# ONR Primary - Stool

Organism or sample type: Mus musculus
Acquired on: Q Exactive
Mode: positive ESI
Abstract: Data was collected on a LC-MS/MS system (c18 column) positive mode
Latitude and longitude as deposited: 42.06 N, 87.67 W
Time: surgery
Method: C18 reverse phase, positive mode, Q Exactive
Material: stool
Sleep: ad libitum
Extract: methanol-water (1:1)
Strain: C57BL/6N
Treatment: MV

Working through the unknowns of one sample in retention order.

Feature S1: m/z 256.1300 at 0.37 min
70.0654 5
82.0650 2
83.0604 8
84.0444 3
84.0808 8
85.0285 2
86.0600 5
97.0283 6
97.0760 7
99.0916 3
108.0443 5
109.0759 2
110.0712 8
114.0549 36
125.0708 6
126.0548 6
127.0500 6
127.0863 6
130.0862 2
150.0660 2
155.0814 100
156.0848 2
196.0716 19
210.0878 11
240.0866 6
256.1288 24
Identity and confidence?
Losses from the precursor: C2H6O to 210.0878. By mass alone: 155.0814 C7H11N2O2+, 127.0863 C6H11N2O+, 127.0500 C5H7N2O2+, 126.0548 C6H8NO2+, 125.0708 C6H9N2O+, 114.0549 C5H8NO2+, 110.0712 C5H8N3+, 97.0760 C5H9N2+, 97.0283 C5H5O2+, 84.0808 C5H10N+, 83.0604 C4H7N2+. Tentative formulas, best first: C11H18N3O4+ 0.26.

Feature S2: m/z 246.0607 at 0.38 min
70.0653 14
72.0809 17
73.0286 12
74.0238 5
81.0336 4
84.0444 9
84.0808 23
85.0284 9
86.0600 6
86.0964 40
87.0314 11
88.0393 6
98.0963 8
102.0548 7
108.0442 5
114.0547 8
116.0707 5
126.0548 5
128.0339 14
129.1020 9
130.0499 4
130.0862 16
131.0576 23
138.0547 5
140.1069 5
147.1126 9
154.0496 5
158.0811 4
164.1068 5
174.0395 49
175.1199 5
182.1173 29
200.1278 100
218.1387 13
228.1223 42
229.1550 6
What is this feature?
Ion formula probably C9H12NO7+. This ion alone may not settle the call.

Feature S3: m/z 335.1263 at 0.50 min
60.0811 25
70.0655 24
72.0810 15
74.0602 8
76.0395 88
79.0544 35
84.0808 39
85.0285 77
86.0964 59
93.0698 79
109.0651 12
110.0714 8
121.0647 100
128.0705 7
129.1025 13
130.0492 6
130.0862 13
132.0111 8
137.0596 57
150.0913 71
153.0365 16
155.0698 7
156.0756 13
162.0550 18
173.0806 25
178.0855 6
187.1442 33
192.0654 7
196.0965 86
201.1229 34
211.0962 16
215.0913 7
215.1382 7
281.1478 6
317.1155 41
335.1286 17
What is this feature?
Losses from the precursor: H2O to 317.1155. Tentative formulas, best first: C13H23N2O6S+ 0.65; C16H20ClN4O2+ 0.34. The first would be C13H22N2O6S as [M+H]+. Under C13H23N2O6S+: peaks explained: 317.1155 C13H21N2O5S+, 215.1382 C10H19N2O3+, 215.0913 C10H15O5+, 211.0962 C11H15O4+, 201.1229 C9H17N2O3+, 196.0965 C10H14NO3+, 192.0654 C10H10NO3+, 187.1442 C9H19N2O2+, 178.0855 C10H12NO2+, 173.0806 C8H13O4+, 162.0550 C9H8NO2+, 155.0698 C8H11O3+, 153.0365 C8H9OS+, 150.0913 C9H12NO+, 137.0596 C8H9O2+, 132.0111 C4H6NO2S+, 130.0862 C6H12NO2+, 130.0492 C5H8NO3+, 129.1025 C6H13N2O+, 128.0705 C6H10NO2+, 121.0647 C8H9O+, 109.0651 C7H9O+, 93.0698 C7H9+, 86.0964 C5H12N+, 85.0285 C4H5O2+, 84.0808 C5H10N+, 79.0544 C6H7+, 76.0395 C2H6NO2+, 74.0602 C3H8NO+, 72.0810 C4H10N+, 70.0655 C4H8N+, 60.0811 C3H10N+.

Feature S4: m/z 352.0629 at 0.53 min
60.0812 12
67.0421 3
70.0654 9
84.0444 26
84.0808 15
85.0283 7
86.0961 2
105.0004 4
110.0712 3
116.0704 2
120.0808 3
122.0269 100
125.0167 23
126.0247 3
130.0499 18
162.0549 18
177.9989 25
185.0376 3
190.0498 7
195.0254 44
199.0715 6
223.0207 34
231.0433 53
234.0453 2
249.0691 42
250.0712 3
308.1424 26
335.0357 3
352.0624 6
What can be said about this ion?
Losses from the precursor: C5H7NO3 to 223.0207. Tentative formulas, best first: C11H18N3O6S2+ 0.57. The first would be C11H17N3O6S2 as [M+H]+. Under C11H18N3O6S2+: peaks explained: 231.0433 C8H11N2O4S+, 223.0207 C6H11N2O3S2+, 199.0715 C8H11N2O4+, 195.0254 C5H11N2O2S2+, 190.0498 C10H8NO3+, 177.9989 C5H8NO2S2+, 162.0549 C9H8NO2+, 130.0499 C5H8NO3+, 125.0167 C5H5N2S+, 122.0269 C3H8NO2S+, 85.0283 C4H5O2+, 84.0808 C5H10N+, 84.0444 C4H6NO+, 70.0654 C4H8N+, 60.0812 C3H10N+.

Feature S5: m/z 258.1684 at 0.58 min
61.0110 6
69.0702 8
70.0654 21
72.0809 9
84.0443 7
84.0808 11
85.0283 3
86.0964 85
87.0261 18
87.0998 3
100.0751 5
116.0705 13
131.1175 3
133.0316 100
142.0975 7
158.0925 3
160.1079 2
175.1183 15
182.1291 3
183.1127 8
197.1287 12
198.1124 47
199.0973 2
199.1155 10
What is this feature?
By mass alone: 116.0705 C5H10NO2+, 86.0964 C5H12N+, 84.0808 C5H10N+, 84.0443 C4H6NO+, 72.0809 C4H10N+, 70.0654 C4H8N+, 69.0702 C5H9+. Commonly read as 86.0964 (leucine or isoleucine immonium), 70.0654 (proline immonium), though other structures fit.

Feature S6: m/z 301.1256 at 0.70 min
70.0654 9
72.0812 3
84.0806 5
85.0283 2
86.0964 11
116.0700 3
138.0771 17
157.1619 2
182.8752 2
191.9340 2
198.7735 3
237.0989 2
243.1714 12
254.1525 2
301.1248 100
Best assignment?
By mass alone: 138.0771 C5H8N5+, 116.0700 C5H10NO2+, 86.0964 C5H12N+, 85.0283 C4H5O2+, 84.0806 C5H10N+, 72.0812 C4H10N+, 70.0654 C4H8N+. Commonly read as 86.0964 (leucine or isoleucine immonium), 84.0806 (lysine or pipecolate immonium), 70.0654 (proline immonium), though other structures fit.

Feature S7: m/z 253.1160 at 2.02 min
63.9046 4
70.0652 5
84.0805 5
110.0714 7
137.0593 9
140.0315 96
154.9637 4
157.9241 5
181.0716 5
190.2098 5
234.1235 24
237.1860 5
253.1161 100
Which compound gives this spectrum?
Ion formula probably C10H18N2NaO4+. This ion alone may not settle the call.
Fragment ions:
253.1161 = C10H18N2NaO4+ (precursor)
140.0315 = C4H7NNaO3+
137.0593 = C8H9O2+
84.0805 = C5H10N+
70.0652 = C4H8N+

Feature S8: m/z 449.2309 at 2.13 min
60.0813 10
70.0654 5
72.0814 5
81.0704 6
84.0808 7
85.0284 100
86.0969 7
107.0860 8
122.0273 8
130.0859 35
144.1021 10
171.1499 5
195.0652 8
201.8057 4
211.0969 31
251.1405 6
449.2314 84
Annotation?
Tentative formulas, best first: C20H37N2O7S+ 0.59. Under C20H37N2O7S+: main product ions: 211.0969 C11H15O4+, 195.0652 C10H11O4+, 171.1499 C9H19N2O+, 144.1021 C7H14NO2+, 130.0859 C6H12NO2+, 122.0273 C3H8NO2S+, 107.0860 C8H11+, 86.0969 C5H12N+, 85.0284 C4H5O2+, 84.0808 C5H10N+, 81.0704 C6H9+, 72.0814 C4H10N+, 70.0654 C4H8N+, 60.0813 C3H10N+.
